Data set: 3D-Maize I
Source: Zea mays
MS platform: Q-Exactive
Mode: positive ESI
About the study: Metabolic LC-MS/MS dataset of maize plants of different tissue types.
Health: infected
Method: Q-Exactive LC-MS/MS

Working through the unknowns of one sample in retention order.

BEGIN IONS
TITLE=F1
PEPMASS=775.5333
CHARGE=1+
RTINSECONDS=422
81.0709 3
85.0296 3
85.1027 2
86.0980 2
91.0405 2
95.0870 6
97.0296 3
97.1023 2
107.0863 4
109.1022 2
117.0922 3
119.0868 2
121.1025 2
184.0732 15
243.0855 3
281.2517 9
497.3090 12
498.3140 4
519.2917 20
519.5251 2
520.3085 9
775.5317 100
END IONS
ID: By mass alone: 107.0863 C8H11+.

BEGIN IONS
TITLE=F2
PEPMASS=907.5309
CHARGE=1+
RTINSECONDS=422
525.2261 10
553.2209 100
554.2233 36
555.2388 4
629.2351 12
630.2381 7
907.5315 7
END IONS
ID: Tentative composition C55H72N4NaO6+.
Assigned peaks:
  553.2209 = C33H30N4NaO3+
  629.2351 = C35H34N4NaO6+
  907.5315 = C55H72N4NaO6+ precursor
Possible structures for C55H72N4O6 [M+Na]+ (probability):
  Pheophytin-b, C=Cc1c(C)c2cc3nc(c4c5[nH]c(cc6nc(cc1[nH]2)C(C=O)=C6CC)c(C)c5C(=O)C4C(=O)OC)C(CCC(=O)OCC=C(C)CCCC(C)CCCC(C)CCCC(C)C)C3C, p=0.13
  not listed, p=0.87

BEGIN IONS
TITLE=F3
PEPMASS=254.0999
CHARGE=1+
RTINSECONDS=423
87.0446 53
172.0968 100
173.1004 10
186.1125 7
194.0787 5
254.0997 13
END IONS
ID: [M+Na]+ of C10H17NO5; best candidate, uncertain: 2-[acetyl(2-acetyloxyethyl)amino]ethyl acetate, CC(=O)OCCN(CCOC(C)=O)C(C)=O. Class: Carboxylic acids and derivatives.
Assigned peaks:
  87.0446 = C4H7O2+
  172.0968 = C8H14NO3+ (loss of C2H3NaO2)
  186.1125 = C9H16NO3+ (loss of CHNaO2)
  194.0787 = C8H13NNaO3+ (loss of C2H4O2)
  254.0997 = C10H17NNaO5+ precursor
Possible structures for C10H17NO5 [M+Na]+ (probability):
  2-[acetyl(2-acetyloxyethyl)amino]ethyl acetate, CC(=O)OCCN(CCOC(C)=O)C(C)=O, p=0.65
  not listed, p=0.35

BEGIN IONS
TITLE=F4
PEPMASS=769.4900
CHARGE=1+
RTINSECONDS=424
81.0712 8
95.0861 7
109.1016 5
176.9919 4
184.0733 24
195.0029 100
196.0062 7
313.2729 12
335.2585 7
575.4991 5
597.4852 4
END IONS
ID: By mass alone: 109.1016 C8H13+, 95.0861 C7H11+.

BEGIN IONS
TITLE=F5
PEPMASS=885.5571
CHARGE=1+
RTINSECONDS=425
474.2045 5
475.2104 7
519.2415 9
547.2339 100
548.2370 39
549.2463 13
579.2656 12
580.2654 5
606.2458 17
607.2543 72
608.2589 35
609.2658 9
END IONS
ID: Ion C55H73N4O6+, likely [M+H]+ of C55H72N4O6; structure open. A better scan would help confirm this.
Assigned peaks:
  547.2339 = C33H31N4O4+
  606.2458 = C35H34N4O6+•
  607.2543 = C35H35N4O6+
Possible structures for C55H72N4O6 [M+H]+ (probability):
  C=CC1=C(C)C2=NC1=CC1=NC(=C(CC)C1=CO)C=c1[nH]c3c(c1C)C(=O)C(C(=O)OC)C=3C1=NC(=C2)C(C)C1CCC(=O)OCC=C(C)CCCC(C)CCCC(C)CCCC(C)C, p=0.30
  C=CC1=C(C)C2=NC1=CC1=NC(=CC3=NC4=C(C5=NC(=C2)C(C)C5CCC(=O)OCC=C(C)CCCC(C)CCCC(C)CCCC(C)C)C(O)(C(=O)OC)C(=O)C4=C3C)C(CC)=C1C, p=0.05
  C=CC1=C2C=C3N=C(C=c4[nH]c5c(c4C)C(=O)C(C(=O)OC)C=5C4=NC(=CC(=N2)C1=CO)C(C)C4CCC(=O)OCC=C(C)CCCC(C)CCCC(C)CCCC(C)C)C(CC)=C3C, p=0.03
  not listed, p=0.62

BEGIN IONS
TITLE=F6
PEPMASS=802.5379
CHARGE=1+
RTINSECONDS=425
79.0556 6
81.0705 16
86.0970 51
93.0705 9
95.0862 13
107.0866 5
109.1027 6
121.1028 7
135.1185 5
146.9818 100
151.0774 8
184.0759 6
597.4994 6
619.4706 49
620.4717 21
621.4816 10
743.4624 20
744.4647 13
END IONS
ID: A weak lead: PC 36:5, C44H78NO8P, [M+Na]+. Another ion of the same compound would help confirm this.
Assigned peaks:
  81.0705 = C6H9+
  86.0970 = C5H12N+
  93.0705 = C7H9+
  95.0862 = C7H11+
  107.0866 = C8H11+
  146.9818 = C2H5NaO4P+
  184.0759 = C12H10NO+
  743.4624 = C41H69NaO8P+ (loss of C3H9N)

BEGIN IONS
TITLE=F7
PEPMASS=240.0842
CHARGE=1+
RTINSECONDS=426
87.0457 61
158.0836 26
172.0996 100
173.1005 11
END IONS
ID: Composition C9H15NNaO5+; not identified further. Another ion of the same compound would help confirm this. Some main peaks are unassigned, so the spectrum may be mixed.

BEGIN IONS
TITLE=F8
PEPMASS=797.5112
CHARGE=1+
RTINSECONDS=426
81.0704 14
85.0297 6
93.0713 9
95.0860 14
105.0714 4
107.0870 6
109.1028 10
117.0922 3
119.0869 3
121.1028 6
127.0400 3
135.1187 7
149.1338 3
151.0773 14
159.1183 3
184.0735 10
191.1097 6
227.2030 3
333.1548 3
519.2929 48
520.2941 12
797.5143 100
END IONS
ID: By mass alone: 95.0860 C7H11+, 81.0704 C6H9+.
